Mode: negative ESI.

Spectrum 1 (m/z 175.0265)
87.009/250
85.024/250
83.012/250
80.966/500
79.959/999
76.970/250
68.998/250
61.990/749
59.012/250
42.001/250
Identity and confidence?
Low-mass fragments fit 87.009 C3H3O3-. No confident formula. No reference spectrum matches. Elutes at 1.5 min.

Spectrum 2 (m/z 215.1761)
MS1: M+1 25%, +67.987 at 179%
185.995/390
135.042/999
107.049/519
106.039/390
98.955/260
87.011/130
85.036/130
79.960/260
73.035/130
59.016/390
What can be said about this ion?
No confident formula. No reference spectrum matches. Elutes at 1.5 min.

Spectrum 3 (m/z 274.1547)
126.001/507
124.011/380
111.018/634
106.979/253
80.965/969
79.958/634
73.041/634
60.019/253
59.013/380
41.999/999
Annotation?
Low-mass fragments fit 73.041 C2H5N2O-, 59.013 C2H3O2-. No confident formula. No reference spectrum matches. The spectrum may be mixed. Elutes at 1.5 min.

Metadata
Organism or sample type: Haliotis discus hannai
Mass spectrometer: ABI Sciex 5600 TripleTOF
Acclimation: 30 °C for 62 days
Material: hepatopancreas
Treatment: 31 °C acute heat for 3 hours
Method: negative ion mode, HILIC
This injection: chromatography: HILIC; Acquity UPLC BEH Amide (100 x 2.1mm, 1.7µm); heat exposure: group H exposure to 31°C for 3hours
Dataset: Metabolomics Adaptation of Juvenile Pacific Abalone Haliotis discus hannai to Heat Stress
